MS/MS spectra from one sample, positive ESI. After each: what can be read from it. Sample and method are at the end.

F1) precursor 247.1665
main peaks (> 20 %): 124.086 [C6H10N3+ (C6H9N3 lost)], 189.115 [C10H13N4+ (C2H6N2 lost)]
other peaks (≤ 20 %): 135.966, 149.031, 187.077, 180.959, 173.139, 202.024, 220.085, 180.064
ID: Ion formula C12H19N6+; adduct and structure open. This scan alone may not settle the call. Confidence 0.97. tR 717 s.

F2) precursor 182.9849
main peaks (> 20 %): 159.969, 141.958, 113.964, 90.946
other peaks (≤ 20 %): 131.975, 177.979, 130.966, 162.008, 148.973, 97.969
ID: Likely inorganic or metal-containing ion. Confidence 0.80. tR 757 s.

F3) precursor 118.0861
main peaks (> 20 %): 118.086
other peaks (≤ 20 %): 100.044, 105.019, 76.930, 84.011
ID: Ion formula C5H12NO2+; adduct and structure open. tR 698 s.

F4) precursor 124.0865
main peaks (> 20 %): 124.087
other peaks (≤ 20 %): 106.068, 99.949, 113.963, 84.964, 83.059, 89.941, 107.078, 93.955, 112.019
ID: Ion formula C6H10N3+; adduct and structure open. This scan alone may not settle the call. tR 738 s.

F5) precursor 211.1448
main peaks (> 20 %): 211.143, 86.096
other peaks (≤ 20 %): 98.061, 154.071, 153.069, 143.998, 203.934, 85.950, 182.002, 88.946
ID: Ion C11H19N2O2+, likely [M+H]+ of C11H18N2O2; structure open. tR 750 s.

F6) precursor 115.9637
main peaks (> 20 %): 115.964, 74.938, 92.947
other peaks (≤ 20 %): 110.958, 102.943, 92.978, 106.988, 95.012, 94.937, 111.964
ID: Likely inorganic or metal-containing ion. Confidence 0.80. tR 727 s.

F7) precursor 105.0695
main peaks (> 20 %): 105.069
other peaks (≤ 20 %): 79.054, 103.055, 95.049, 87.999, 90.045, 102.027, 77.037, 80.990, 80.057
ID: Ion formula C8H9+; adduct and structure open. This scan alone may not settle the call. tR 774 s.

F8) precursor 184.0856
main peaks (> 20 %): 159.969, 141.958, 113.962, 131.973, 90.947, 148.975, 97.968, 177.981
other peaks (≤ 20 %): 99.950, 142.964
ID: Likely inorganic or metal-containing ion. Confidence 0.80. tR 763 s.

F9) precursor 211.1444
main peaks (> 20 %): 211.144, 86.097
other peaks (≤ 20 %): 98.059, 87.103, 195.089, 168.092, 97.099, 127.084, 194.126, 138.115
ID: Ion C11H19N2O2+, likely [M+H]+ of C11H18N2O2; structure open. tR 716 s.

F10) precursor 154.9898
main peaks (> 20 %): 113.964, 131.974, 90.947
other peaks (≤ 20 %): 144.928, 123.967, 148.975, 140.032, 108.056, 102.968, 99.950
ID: Likely inorganic or metal-containing ion. This scan alone may not settle the call. Confidence 0.77. tR 761 s.

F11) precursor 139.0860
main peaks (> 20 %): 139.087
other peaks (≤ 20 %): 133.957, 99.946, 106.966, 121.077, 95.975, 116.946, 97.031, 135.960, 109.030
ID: Ion formula probably C7H11N2O+. This scan alone may not settle the call. tR 760 s.

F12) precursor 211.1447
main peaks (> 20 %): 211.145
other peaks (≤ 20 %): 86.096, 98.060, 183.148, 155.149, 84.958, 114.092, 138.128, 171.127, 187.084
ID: Tentatively Cyclo(proline-leucine), CC(C)CC1NC(=O)C2CCCN2C1=O or a related isomer (C11H18N2O2, [M+H]+). tR 781 s.

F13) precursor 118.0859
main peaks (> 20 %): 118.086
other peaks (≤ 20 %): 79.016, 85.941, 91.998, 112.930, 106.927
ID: Ion formula probably C5H12NO2+. tR 736 s.

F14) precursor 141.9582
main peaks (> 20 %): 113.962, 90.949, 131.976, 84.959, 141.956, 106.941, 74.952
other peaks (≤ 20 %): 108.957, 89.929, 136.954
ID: Likely inorganic or metal-containing ion. This scan alone may not settle the call. Confidence 0.78. tR 759 s.

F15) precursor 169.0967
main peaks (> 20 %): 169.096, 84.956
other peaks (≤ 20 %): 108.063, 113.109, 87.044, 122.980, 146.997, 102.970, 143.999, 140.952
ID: Ion formula probably C8H13N2O2+. This ion alone may not settle the call. tR 775 s.

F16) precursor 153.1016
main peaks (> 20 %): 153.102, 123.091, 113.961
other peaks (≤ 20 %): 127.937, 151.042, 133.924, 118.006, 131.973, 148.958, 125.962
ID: Ion formula C8H13N2O+; adduct and structure open. This scan alone may not settle the call. tR 774 s.

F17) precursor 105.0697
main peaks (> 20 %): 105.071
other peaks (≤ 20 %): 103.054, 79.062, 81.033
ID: Ion formula C8H9+; adduct and structure open. tR 727 s.

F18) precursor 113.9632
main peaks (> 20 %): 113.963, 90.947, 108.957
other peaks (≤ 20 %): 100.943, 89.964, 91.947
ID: Likely inorganic or metal-containing ion. Confidence 0.80. tR 758 s.

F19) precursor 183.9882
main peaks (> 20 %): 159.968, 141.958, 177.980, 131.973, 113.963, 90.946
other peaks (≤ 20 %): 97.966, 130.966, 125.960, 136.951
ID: Likely inorganic or metal-containing ion. Confidence 0.80. tR 765 s.

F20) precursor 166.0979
main peaks (> 20 %): 124.087 [C6H10N3+ (C2H2O lost)], 166.097 [C8H12N3O+ precursor]
other peaks (≤ 20 %): 125.084, 83.061 [C4H7N2+ (C4H5NO lost)], 139.130, 119.989, 133.057, 123.081, 149.069 [C8H9N2O+ (NH3 lost)], 123.043
ID: Ion C8H12N3O+, likely [M+H]+ of C8H11N3O; structure open. This scan alone may not settle the call. Confidence 0.84. tR 718 s.
Candidates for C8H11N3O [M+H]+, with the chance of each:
N-(2,5-dimethylpyrimidin-4-yl)acetamide, CC(=O)Nc1nc(C)ncc1C (in silico) 0.08
CC(=O)Nc1cnc(C)nc1C (in silico) 0.04
CC(=O)Nc1nc(C)cnc1C (in silico) 0.03
not listed 0.85

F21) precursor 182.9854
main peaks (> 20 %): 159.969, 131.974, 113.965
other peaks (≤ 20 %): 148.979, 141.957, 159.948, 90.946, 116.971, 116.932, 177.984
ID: Likely inorganic or metal-containing ion. This scan alone may not settle the call. Confidence 0.78. tR 781 s.

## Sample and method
Organism: Escherichia coli
Acquired on: maXis 4G
Material: culture supernatant
Medium: tryptic soy broth
Extract: solid-phase extraction, methanol eluate
Study: AMG Bloom Attack
Tags: bacteria, cultures, bloom
Accession: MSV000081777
